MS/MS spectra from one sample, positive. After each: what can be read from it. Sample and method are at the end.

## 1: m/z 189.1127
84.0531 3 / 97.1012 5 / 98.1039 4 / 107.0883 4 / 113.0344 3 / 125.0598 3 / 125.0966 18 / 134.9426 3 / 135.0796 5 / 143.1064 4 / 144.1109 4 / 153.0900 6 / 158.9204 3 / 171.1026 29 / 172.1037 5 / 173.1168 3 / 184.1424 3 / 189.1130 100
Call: C9H17O4+; most likely C9H16O4 as [M+H]+. No structure assigned. Confidence 0.88. Elutes at 3.2 min.
Chance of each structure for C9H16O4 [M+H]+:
Azelaic acid, O=C(O)CCCCCCCC(=O)O (32%)
something else (68%)
Fragment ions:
97.1012 C7H13+ (C2H4O4 lost)
125.0598 C7H9O2+ (C2H8O2 lost)
125.0966 C8H13O+ (CH2O2 + H2O lost)
135.0796 C9H11O+ (3 H2O lost)
143.1064 C8H15O2+ (CH2O2 lost)
153.0900 C9H13O2+ (2 H2O lost)
171.1026 C9H15O3+ (H2O lost)
189.1130 C9H17O4+ precursor

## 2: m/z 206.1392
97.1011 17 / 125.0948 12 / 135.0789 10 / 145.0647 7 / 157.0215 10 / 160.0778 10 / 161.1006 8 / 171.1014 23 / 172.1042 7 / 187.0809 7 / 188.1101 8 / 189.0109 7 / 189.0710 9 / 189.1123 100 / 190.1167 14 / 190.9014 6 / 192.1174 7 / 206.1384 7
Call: Likely Azelaic acid, O=C(O)CCCCCCCC(=O)O (C9H16O4, [M+NH4]+). Class: Fatty Acyls. A better scan would help confirm this. Confidence 0.84. Elutes at 3.2 min.
Chance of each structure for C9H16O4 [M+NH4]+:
Azelaic acid, O=C(O)CCCCCCCC(=O)O (84%)
something else (16%)
Fragment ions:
97.1011 C7H13+
125.0948 C8H13O+ (CH7NO3 lost)
135.0789 C9H11O+ (H9NO3 lost)
171.1014 C9H15O3+ (H2O + NH3 lost)
189.1123 C9H17O4+ (NH3 lost)
206.1384 C9H20NO4+ precursor

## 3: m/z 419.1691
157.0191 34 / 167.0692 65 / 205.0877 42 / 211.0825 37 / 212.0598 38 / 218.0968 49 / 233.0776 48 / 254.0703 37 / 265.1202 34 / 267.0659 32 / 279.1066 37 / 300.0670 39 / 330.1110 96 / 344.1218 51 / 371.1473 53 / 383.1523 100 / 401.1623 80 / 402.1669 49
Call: Best ion formula, uncertain: C22H27O8+. Class: Furanoid lignans. Confidence 0.85. Elutes at 3.2 min.
Fragment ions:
167.0692 C9H11O3+
211.0825 C7H15O7+
265.1202 C18H17O2+
279.1066 C11H19O8+
371.1473 C21H23O6+ (CH4O2 lost)
401.1623 C22H25O7+ (H2O lost)

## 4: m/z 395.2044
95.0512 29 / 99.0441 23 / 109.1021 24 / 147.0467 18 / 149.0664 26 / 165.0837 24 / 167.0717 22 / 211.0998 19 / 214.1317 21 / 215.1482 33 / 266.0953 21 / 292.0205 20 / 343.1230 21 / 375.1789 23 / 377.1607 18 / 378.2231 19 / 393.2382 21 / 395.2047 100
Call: Ion formula C19H32NaO7+; adduct and structure open. Another ion of the same compound would help confirm this. Some main peaks are unassigned, so the spectrum may be mixed. Elutes at 3.2 min.

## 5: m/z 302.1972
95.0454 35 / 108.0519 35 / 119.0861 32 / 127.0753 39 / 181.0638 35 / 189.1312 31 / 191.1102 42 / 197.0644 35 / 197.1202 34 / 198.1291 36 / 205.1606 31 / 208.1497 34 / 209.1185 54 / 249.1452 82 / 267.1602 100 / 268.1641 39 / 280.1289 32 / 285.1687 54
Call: Best ion formula, uncertain: C15H28NO5+. Some main peaks are unassigned, so the spectrum may be mixed. Elutes at 3.3 min.

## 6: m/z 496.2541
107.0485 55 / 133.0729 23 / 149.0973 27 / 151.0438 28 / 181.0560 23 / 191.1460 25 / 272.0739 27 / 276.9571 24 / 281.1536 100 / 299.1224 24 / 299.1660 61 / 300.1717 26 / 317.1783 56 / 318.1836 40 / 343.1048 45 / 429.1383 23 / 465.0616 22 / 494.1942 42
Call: Best ion formula, uncertain: C25H38NO9+. A better scan would help confirm this. Elutes at 3.3 min.

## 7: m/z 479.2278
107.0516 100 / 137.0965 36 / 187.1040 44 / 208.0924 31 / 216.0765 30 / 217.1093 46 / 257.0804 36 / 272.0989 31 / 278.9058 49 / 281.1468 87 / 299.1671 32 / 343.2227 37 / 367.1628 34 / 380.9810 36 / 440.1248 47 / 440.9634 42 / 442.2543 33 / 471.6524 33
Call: Best ion formula, uncertain: C25H35O9+. A better scan would help confirm this. Some main peaks are unassigned, so the spectrum may be mixed. Elutes at 3.3 min.

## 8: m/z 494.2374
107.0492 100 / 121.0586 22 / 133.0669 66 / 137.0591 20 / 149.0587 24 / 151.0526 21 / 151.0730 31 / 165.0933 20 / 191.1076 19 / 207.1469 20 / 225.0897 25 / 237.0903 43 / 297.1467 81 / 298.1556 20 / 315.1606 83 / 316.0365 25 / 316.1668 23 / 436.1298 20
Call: [M+NH4]+ of C25H32O9; probably O=C(CCc1ccc(O)cc1)CC(CCc1ccc(O)cc1)OC1OC(CO)C(O)C(O)C1O or a near isomer. Confidence 0.73. Elutes at 3.3 min.
Chance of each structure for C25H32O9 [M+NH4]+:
O=C(CCc1ccc(O)cc1)CC(CCc1ccc(O)cc1)OC1OC(CO)C(O)C(O)C1O (37%)
O=C(CCc1ccc(O)cc1)CC(CCc1ccc(O)cc1)OCC1OC(O)C(O)C(O)C1O (4%)
O=C(CCc1ccc(OC2OC(CO)C(O)C(O)C2O)cc1)CC(O)CCc1ccc(O)cc1 (in silico) (3%)
something else (56%)
Fragment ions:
107.0492 C7H7O+
137.0591 C8H9O2+
149.0587 C9H9O2+
151.0526 C12H7+
191.1076 C12H15O2+
225.0897 C15H13O2+
237.0903 C16H13O2+
297.1467 C19H21O3+
315.1606 C19H23O4+

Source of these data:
Organism: Homo sapiens
Acquired on: maXis
This injection: clinical group: healthy; material: skin swab, Arm; treatment: personal products resumed; method: C18 positive ESI, maXis Q-TOF; time: week 9
Project: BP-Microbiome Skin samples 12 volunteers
